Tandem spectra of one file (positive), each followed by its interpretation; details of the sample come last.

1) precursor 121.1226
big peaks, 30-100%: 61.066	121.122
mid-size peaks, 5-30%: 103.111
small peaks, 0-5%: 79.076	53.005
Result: Tentative composition C6H17O2+. Some main peaks are unassigned, so the spectrum may be mixed. tR 13.5 min.

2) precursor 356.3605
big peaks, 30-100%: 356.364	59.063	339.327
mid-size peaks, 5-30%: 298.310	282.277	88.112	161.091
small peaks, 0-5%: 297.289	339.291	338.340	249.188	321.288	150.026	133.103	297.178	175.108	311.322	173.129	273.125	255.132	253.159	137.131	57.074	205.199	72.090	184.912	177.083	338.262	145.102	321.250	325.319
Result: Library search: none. No confident formula. Fragments with one fitting formula: 88.112 C5H14N+. tR 3.7 min.

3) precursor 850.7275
big peaks, 30-100%: 579.461	577.445	549.486	815.707	561.486	521.458	547.472	833.703
mid-size peaks, 5-30%: 605.477	575.494	559.469	551.433	607.490	577.518	553.450	791.584	533.453	667.614	690.648	563.489
Result: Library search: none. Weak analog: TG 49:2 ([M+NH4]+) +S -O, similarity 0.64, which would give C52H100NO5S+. No confident formula. Losses from the precursor: NH3 to 833.703. tR 8.9 min.

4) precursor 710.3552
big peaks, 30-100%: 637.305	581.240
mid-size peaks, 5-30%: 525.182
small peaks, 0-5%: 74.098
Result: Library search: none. Formula candidates: C32H56NO16+, score 0.22. tR 2.7 min.

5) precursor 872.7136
big peaks, 30-100%: 687.627 [C45H83O4+ (loss of C5H16NO4P)]	814.639
mid-size peaks, 5-30%: 184.072
Result: Tentative composition C50H99NO8P+. Confidence 0.64. tR 7.7 min.

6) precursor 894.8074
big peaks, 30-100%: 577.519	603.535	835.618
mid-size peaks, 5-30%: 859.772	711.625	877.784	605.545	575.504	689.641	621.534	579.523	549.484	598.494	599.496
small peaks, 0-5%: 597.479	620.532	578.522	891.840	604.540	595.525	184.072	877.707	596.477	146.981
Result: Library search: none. No confident formula. Losses from the precursor: NH3 to 877.784, H2O + NH3 to 859.772. tR 9.7 min.

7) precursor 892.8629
big peaks, 30-100%: 619.567	593.551	577.519	591.535
mid-size peaks, 5-30%: 605.550	579.534	621.580	549.488	563.502
small peaks, 0-5%: 875.809	607.566	889.984	647.598	633.580	565.519	551.504
Result: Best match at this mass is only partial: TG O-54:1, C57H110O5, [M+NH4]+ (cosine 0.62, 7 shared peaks). No confident formula. tR 10.9 min.

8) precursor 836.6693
big peaks, 30-100%: 549.485 [C35H65O4+]	801.696	563.466 [C35H63O5+]	545.453 [C35H61O4+]	547.473 [C35H63O4+]
mid-size peaks, 5-30%: 565.478	689.642 [C45H85O4+ (loss of C8H5NO2)]	577.513	575.508 [C40H65NO+•]	819.706	591.495 [C37H67O5+]	564.469	523.471 [C33H63O4+]	537.447	548.473	777.609	653.598 [C48H77+ (loss of C5H13NO6)]	573.489 [C37H65O4+]	521.459	783.696	519.437 [C33H59O4+]
small peaks, 0-5%: 777.575	818.674	576.492	536.444	834.013	235.205	695.650	793.643	551.516	652.613	819.671	651.518	651.547	521.437	184.071
Result: Tentative composition C53H90NO6+. tR 9.0 min.

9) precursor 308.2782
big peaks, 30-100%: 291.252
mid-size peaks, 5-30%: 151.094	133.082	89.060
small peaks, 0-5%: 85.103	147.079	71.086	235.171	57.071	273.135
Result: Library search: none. No confident formula. Losses from the precursor: NH3 to 291.252. Fragments with one fitting formula: 89.060 C4H9O2+. tR 1.3 min.

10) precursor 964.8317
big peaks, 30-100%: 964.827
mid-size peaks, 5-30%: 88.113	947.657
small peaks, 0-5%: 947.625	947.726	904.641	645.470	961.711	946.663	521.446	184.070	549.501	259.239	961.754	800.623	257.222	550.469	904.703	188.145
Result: Tentative composition C62H110NO6+. tR 10.1 min.

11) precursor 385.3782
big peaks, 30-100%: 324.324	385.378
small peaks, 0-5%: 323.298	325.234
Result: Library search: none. Formula candidates: C23H49N2O2+, score 0.61. The first would be C23H48N2O2 as [M+H]+. tR 3.1 min.

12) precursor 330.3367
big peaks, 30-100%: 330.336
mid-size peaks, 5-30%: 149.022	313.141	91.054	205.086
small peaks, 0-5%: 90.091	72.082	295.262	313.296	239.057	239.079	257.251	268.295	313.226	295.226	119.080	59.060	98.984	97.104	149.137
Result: Tentative composition C20H44NO2+. tR 1.6 min.

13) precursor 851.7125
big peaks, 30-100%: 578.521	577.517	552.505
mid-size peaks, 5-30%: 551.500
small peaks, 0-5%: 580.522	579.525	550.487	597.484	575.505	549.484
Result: Tentative composition C53H96NaO6+. tR 11.4 min.

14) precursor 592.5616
big peaks, 30-100%: 592.564 [C38H74NO3+ (precursor)]	264.268 [C18H34N+]
mid-size peaks, 5-30%: 574.555 [C38H72NO2+ (loss of H2O)]	562.552	252.268 [C17H34N+]	282.283
small peaks, 0-5%: 328.313	310.306	590.721	224.240	236.230
Result: Tentatively the lipid Cer 38:2;O2 (C38H73NO3, [M+H]+). Confidence 0.54. tR 7.2 min.

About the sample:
Species: Mus musculus
Study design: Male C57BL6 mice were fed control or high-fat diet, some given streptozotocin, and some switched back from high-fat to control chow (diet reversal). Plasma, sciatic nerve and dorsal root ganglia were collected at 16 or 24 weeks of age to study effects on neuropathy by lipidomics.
Time: 24 weeks of age
Strain: C57BL/6
Treatment: control diet
Material: sciatic nerve
Data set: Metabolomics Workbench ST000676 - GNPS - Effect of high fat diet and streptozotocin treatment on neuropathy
